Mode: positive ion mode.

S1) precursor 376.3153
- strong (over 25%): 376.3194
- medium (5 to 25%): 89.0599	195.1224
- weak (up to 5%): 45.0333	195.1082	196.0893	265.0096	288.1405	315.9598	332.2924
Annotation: Fragments with one fitting formula: 89.0599 C4H9O2+, 45.0333 C2H5O+. Often a marker: 89.0599 (polyethylene glycol unit); isomers are possible. Elutes at 10.2 min.

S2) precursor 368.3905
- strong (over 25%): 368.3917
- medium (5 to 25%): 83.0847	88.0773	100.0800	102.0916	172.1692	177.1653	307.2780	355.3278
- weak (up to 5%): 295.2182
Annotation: Fragments with one fitting formula: 102.0916 C5H12NO+, 83.0847 C6H11+. Elutes at 12.2 min.

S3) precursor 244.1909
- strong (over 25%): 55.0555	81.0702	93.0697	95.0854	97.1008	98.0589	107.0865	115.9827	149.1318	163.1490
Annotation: The ion is C13H26NO3+. Elutes at 11.0 min.

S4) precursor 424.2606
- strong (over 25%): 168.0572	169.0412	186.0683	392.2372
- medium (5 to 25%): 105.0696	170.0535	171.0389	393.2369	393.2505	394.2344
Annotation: [M+H]+ of C24H38ClNO3; a weak lead is Malyngamide K, CCCCCCCC(CC=CCCC(=O)NCC(=CCl)C1=CCCCC1=O)OC or something close to it. Likely class: Organooxygen compounds. Estimated probability 0.58. Elutes at 10.1 min.
Candidates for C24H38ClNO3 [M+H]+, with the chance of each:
- 0.58 Malyngamide K, CCCCCCCC(CC=CCCC(=O)NCC(=CCl)C1=CCCCC1=O)OC
- 0.06 CCCCCCCC(CC=CCNC(=O)CCC(=CCl)C1=CCCCC1=O)OC
- 0.36 not listed
Fragment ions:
- 105.0696: C8H9+
- 168.0572: C9H11ClN+
- 169.0412: C9H10ClO+
- 186.0683: C9H13ClNO+
- 392.2372: C23H35ClNO2+ loss of CH4O

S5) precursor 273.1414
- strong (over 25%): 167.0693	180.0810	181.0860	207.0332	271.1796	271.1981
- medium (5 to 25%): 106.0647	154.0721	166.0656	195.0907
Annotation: Fragments with one fitting formula: 106.0647 C7H8N+. Elutes at 13.2 min.

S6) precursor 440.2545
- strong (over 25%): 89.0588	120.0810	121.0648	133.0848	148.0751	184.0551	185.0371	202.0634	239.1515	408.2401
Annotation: Ion formula probably C24H39ClNO4+. Estimated probability 0.58. Elutes at 10.3 min.
Candidates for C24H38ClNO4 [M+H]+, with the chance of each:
- 0.20 CCCCCCCC(CC=CCCC(=O)NCC(=CCl)C1=CCCC(O)C1=O)OC
- 0.13 deoxy-Malyngamide C, CCCCCCCC(CC=CCCC(=O)NCC(=CCl)C1=CC(O)CCC1=O)OC
- 0.67 not listed
Fragment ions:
- 120.0810: C8H10N+
- 121.0648: C8H9O+
- 148.0751: C9H10NO+
- 185.0371: C9H10ClO2+
- 202.0634: C9H13ClNO2+
- 239.1515: C13H21NO3+•

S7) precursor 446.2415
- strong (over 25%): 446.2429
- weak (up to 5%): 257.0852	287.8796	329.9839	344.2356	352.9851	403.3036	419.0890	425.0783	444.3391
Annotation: Ion formula probably C24H38ClNNaO3+. This ion alone may not settle the call. Elutes at 10.1 min.

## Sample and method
Organism or sample type: Dictyotales
Mass spectrometer: UHPLC-ESI-MS qTof
Preparation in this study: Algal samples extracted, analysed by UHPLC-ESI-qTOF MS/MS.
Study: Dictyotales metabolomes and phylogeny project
